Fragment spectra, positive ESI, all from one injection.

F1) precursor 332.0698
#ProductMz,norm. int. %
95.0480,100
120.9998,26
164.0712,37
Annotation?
Likely Piroxicam, CN1C(C(=O)Nc2ccccn2)=C(O)c2ccccc2S1(=O)=O (C15H13N3O4S, [M+H]+). Class: Benzothiazines. This scan alone may not settle the call. Estimated probability 0.90. RT 2.3 min.
Annotated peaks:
  95.0480 = C4H5N3+•
  164.0712 = C9H10NO2+ loss of C6H4N2O2S
Chance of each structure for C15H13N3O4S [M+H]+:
  Piroxicam, CN1C(C(=O)Nc2ccccn2)=C(O)c2ccccc2S1(=O)=O, p=0.90
  none of these, p=0.10

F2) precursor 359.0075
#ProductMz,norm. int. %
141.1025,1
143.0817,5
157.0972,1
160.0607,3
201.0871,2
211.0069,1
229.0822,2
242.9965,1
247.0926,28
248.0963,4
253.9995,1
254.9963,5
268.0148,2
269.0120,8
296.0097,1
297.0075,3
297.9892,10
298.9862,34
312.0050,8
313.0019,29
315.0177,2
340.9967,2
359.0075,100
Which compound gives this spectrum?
Neutral losses: CH2O2 to 313.0019, C2H4O2 to 298.9862. Low-mass fragments fit 143.0817 C6H11N2O2+. RT 2.1 min.

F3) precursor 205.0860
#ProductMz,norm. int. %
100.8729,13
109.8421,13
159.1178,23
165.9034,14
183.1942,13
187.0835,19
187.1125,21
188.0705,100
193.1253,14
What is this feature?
Tentative composition C12H13O3+. This scan alone may not settle the call. RT 2.4 min.

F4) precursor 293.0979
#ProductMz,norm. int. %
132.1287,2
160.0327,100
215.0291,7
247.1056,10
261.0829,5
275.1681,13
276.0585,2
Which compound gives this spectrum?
Tentative composition C10H17N2O8+. This scan alone may not settle the call. RT 2.3 min.

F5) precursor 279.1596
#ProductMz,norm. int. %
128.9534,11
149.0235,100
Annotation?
Ion C16H23O4+, likely [M+H]+ of C16H22O4; structure open. Class: Benzene and substituted derivatives. Estimated probability 0.98. RT 2.5 min.
Annotated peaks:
  149.0235 = C8H5O3+ loss of C8H18O
Chance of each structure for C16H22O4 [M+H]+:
  Dibutyl phthalate, CCCCOC(=O)c1ccccc1C(=O)OCCCC, p=0.30
  Diisobutyl phthalate, CC(C)COC(=O)c1ccccc1C(=O)OCC(C)C, p=0.11
  MEHP, CCCCC(CC)COC(=O)c1ccccc1C(=O)O, p=0.07
  Octyl hydrogen phthalate, CCCCCCCCOC(=O)c1ccccc1C(=O)O, p=0.05
  none of these, p=0.47

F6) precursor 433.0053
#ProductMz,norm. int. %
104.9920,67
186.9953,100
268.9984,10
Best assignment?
Likely salt cluster ion: C10H15O10Na6+. Estimated probability 0.87. RT 2.6 min.

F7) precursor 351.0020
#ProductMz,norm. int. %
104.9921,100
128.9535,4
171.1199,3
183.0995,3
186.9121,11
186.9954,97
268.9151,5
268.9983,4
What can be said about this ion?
Likely salt cluster ion: C8H12O8Na5+. Estimated probability 0.97. RT 2.6 min.

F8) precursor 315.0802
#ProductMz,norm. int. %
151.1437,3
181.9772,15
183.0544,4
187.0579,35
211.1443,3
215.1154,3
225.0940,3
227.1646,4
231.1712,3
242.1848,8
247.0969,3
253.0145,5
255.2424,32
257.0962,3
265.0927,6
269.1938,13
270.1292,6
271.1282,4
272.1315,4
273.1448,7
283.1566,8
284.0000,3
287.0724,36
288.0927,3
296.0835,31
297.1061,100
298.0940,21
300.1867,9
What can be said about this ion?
Tentative composition C10H16N2NaO8+. Another ion of the same compound would help confirm this. RT 2.2 min.

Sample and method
Species: Homo sapiens
Extract: modified Folch chloroform/methanol
Method: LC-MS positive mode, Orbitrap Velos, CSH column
Material: plasma
Project: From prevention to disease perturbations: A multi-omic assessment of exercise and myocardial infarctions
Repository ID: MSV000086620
